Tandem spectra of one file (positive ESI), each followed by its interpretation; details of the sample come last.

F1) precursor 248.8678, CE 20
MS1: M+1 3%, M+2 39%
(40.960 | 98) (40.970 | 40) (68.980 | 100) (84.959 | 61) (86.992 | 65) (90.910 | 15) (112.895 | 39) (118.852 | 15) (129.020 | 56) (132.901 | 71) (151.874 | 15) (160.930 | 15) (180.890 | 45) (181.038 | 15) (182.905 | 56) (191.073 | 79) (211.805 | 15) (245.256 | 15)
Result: Reads as inorganic or metal-containing ion. Confidence 0.65. Eluted at 0.9 min.

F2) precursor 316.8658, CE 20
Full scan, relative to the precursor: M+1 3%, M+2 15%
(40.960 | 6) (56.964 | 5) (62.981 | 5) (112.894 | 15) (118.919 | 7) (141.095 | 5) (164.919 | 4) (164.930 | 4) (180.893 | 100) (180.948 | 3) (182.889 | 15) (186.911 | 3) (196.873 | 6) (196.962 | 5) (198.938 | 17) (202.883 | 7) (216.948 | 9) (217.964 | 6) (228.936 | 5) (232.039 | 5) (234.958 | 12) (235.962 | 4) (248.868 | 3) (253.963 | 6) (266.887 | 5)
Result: Reads as inorganic or metal-containing ion. Confidence 0.65. Eluted at 0.9 min.

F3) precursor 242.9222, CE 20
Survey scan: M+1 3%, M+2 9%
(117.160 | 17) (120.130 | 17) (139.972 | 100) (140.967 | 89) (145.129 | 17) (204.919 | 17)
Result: Reads as inorganic or metal-containing ion. Confidence 0.65. Eluted at 0.8 min.

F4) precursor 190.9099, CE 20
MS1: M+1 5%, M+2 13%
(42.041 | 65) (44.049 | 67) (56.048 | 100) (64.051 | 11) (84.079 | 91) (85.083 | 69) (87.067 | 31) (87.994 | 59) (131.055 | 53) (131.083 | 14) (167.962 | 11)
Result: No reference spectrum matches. No formula scored well. Eluted at 0.9 min.

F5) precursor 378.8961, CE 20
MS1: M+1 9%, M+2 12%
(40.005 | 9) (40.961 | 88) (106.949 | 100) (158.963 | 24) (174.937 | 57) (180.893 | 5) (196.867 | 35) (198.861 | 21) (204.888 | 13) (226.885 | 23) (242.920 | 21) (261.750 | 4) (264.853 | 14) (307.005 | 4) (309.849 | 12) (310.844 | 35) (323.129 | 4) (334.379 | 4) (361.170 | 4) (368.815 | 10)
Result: Reads as inorganic or metal-containing ion. Confidence 0.65. Eluted at 0.9 min.

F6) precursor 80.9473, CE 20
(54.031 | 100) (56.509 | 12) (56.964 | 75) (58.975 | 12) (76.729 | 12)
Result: Reads as inorganic or metal-containing ion. This scan alone may not settle the call. Confidence 0.78. Eluted at 0.9 min.

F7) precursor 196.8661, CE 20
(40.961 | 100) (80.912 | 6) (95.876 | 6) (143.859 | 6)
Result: Reads as inorganic or metal-containing ion. Confidence 0.65. Eluted at 0.9 min.

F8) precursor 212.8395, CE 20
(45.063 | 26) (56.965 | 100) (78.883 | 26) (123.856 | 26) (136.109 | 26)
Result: Reads as inorganic or metal-containing ion. Confidence 0.65. Eluted at 0.9 min.

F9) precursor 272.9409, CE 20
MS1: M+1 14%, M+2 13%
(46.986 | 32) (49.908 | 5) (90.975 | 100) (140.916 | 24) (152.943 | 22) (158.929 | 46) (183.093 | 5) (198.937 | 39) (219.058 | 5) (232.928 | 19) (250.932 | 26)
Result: Reads as inorganic or metal-containing ion. Confidence 0.65. Eluted at 0.8 min.

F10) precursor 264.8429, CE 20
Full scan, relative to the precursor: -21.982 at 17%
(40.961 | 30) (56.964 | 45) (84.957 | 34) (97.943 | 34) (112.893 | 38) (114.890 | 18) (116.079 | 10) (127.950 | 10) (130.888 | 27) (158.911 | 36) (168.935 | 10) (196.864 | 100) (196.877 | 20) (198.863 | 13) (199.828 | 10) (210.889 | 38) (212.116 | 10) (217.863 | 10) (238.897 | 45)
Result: Reads as inorganic or metal-containing ion. Confidence 0.65. Eluted at 0.9 min.

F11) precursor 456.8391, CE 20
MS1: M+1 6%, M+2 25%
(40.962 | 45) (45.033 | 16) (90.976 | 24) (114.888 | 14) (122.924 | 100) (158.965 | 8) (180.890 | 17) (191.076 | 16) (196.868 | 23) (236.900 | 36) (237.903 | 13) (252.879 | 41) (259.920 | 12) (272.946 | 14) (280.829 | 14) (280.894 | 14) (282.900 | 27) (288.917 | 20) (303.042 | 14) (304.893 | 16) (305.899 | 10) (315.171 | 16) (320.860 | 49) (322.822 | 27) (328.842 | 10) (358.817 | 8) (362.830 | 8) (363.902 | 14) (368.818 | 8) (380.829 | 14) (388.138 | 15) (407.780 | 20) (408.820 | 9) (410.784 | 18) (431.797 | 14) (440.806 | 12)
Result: Reads as inorganic or metal-containing ion. Confidence 0.65. Eluted at 0.9 min.

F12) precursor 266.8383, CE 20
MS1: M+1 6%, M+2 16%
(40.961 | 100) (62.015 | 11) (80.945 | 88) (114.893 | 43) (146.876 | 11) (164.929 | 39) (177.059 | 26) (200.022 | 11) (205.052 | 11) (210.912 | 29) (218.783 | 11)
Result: Reads as inorganic or metal-containing ion. Confidence 0.65. Eluted at 0.9 min.

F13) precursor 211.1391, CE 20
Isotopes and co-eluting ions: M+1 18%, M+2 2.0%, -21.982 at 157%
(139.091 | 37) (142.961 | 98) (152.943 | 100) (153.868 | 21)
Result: The ion is C9H20N2NaO2+. This ion alone may not settle the call. Some main peaks are unassigned, so the spectrum may be mixed. Eluted at 0.9 min.

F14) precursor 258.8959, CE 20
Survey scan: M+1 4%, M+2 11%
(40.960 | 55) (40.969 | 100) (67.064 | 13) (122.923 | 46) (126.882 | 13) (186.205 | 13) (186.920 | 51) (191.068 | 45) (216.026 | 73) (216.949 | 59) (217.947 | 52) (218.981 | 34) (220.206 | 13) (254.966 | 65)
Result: Reads as inorganic or metal-containing ion. Confidence 0.65. Eluted at 0.8 min.

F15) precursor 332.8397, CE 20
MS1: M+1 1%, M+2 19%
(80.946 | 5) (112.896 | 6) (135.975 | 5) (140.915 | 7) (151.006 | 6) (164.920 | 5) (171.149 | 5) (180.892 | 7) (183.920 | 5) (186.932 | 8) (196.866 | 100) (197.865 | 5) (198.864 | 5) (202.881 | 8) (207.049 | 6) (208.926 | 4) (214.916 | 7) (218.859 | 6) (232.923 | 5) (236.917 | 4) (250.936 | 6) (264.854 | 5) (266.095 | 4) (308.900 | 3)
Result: Reads as inorganic or metal-containing ion. Confidence 0.65. Eluted at 0.9 min.

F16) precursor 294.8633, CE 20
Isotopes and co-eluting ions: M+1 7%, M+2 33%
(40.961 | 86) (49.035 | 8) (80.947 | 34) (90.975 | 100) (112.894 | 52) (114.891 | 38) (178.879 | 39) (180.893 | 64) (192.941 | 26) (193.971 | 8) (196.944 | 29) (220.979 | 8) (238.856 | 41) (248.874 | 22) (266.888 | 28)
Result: Reads as inorganic or metal-containing ion. Confidence 0.65. Eluted at 0.9 min.

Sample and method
Sample origin: Homo sapiens
Mass spectrometer: Bruker TIMS tof MS
Material: urine
Extract: FASP filtrate
This injection: factor: Metabolite peak Area; sample source: Urine; chromatography: Reversed phase; Bruker Intensity Solo 1.8 C18-2 (2.1 × 100 mm 1.8 μm 90 Å)
Data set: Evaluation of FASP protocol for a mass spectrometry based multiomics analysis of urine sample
